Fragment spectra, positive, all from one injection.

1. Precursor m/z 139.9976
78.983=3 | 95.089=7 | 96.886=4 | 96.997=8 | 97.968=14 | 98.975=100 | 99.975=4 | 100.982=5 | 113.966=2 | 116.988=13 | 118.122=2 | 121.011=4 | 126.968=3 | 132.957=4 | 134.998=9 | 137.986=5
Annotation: Reads as inorganic or metal-containing ion. (p = 0.80). Observed at 15.0 min.

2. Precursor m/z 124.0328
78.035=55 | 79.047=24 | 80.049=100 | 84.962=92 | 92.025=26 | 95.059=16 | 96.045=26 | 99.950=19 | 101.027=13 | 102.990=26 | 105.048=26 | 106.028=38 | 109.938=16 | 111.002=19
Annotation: No formula scored well. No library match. Observed at 15.0 min.

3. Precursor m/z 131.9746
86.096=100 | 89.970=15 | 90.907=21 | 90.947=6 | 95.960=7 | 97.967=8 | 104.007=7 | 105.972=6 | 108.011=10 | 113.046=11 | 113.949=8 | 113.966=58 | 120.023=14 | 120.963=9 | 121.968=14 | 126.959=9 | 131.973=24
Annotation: Reads as inorganic or metal-containing ion. (p = 0.80). Observed at 13.8 min.

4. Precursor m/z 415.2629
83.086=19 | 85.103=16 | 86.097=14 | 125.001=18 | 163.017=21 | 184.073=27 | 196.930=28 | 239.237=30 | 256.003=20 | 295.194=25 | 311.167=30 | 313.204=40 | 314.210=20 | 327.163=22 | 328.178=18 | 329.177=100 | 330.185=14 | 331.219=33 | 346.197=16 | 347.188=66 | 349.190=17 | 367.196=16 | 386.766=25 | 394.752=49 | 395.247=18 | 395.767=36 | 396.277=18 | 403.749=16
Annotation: No formula scored well. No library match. Observed at 13.4 min.

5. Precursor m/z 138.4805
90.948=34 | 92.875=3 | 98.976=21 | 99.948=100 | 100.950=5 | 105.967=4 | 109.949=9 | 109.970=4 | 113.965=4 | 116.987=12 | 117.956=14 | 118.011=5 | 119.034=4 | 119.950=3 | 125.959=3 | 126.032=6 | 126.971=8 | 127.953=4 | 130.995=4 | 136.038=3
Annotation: Reads as inorganic or metal-containing ion. This scan alone may not settle the call. (p = 0.70). Observed at 13.7 min.

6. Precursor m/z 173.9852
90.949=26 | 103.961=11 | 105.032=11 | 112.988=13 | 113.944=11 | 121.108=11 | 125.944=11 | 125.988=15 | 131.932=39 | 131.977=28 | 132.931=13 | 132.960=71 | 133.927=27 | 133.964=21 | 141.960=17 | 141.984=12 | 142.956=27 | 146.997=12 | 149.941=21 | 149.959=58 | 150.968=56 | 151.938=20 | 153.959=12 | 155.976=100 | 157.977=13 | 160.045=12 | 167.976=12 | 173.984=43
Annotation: Reads as inorganic or metal-containing ion. (p = 0.80). Observed at 13.5 min.

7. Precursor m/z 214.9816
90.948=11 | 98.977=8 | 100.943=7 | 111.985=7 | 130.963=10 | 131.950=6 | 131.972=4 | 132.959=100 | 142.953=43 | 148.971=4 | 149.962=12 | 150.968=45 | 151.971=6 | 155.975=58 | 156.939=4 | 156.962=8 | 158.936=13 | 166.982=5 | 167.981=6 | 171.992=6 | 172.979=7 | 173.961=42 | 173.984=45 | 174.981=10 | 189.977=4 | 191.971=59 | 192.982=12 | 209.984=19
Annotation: Reads as inorganic or metal-containing ion. (p = 0.80). Observed at 15.0 min.

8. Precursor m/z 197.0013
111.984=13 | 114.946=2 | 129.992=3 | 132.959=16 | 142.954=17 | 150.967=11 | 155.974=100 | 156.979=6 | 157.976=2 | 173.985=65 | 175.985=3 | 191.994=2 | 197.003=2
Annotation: Reads as inorganic or metal-containing ion. (p = 0.80). Observed at 13.5 min.

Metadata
Organism or sample type: Mus musculus
Acquired on: Bruker impact HD (Q-TOF)
Study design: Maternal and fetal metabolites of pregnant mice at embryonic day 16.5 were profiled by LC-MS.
Time: embryonic day 16.5
Study: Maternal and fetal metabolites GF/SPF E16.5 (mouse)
